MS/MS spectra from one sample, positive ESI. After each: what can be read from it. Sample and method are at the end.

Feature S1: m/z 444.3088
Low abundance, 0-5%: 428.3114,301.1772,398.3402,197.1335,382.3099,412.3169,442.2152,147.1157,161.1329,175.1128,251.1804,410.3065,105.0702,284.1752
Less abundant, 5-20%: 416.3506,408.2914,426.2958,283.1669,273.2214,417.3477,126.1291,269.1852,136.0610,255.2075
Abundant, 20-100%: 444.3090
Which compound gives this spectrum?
Ion formula probably C27H42NO4+. Another ion of the same compound would help confirm this. Observed at 233 s.

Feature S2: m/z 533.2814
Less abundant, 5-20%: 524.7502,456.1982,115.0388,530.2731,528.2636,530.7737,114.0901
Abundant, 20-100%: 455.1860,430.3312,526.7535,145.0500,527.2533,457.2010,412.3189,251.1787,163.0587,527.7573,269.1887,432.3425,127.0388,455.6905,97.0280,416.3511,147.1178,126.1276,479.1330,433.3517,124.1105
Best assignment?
Small ions: 115.0388 C5H7O3+. Observed at 193 s.

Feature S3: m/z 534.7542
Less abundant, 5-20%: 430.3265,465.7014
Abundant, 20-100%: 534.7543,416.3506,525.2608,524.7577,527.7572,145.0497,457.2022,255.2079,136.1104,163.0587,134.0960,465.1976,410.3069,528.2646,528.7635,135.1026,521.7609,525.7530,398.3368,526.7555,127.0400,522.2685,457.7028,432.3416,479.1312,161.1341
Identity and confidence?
Small ions: 134.0960 C9H12N+. Observed at 197 s.

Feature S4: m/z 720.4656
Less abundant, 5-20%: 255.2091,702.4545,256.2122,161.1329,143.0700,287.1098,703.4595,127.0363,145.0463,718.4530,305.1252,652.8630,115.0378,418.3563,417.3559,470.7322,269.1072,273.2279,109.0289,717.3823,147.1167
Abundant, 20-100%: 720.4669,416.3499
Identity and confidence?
Losses from the precursor: H2O to 702.4545. Observed at 230 s.

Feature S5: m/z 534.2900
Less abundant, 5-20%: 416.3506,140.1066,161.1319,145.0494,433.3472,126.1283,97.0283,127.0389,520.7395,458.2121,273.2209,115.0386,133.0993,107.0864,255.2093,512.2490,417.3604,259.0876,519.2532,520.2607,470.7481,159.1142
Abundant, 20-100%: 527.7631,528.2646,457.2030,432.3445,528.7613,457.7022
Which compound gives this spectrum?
Small ions: 115.0386 C5H7O3+, 107.0864 C8H11+. Observed at 226 s.

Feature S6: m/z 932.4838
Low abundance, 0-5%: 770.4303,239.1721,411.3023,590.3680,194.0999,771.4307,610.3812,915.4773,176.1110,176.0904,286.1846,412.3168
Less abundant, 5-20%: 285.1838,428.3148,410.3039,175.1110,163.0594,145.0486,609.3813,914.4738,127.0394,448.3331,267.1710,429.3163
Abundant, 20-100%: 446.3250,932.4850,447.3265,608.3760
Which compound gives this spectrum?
Likely formula C45H73NO19 ([M+H]+, ion C45H74NO19+). Likely class: Steroids and steroid derivatives. Observed at 183 s.
Peak assignments: 163.0594 C6H11O5+; 175.1110 C12H15O+; 285.1838 C19H25O2+; 410.3039 C27H40NO2+; 428.3148 C27H42NO3+; 446.3250 C27H44NO4+; 770.4303 C39H64NO14+; 914.4738 C45H72NO18+; 932.4850 C45H74NO19+ (precursor)

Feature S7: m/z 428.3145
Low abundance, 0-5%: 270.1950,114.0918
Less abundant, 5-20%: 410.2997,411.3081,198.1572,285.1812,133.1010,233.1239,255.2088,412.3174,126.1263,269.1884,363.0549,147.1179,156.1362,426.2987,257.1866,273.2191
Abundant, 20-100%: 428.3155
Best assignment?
Ion formula probably C27H42NO3+. May be an in-source fragment. Observed at 187 s.

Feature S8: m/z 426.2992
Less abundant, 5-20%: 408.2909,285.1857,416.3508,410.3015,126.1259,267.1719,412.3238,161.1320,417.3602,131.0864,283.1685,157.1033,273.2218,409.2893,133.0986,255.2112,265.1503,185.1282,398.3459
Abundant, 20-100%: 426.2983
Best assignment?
The ion is C27H40NO3+. Observed at 231 s.

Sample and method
Source: Solanum lycopersicum
Acquired on: maXis
Material: dead petiole
Method: maXis QTOF, C18, positive mode
Dataset: 3D Nightshade MaXis
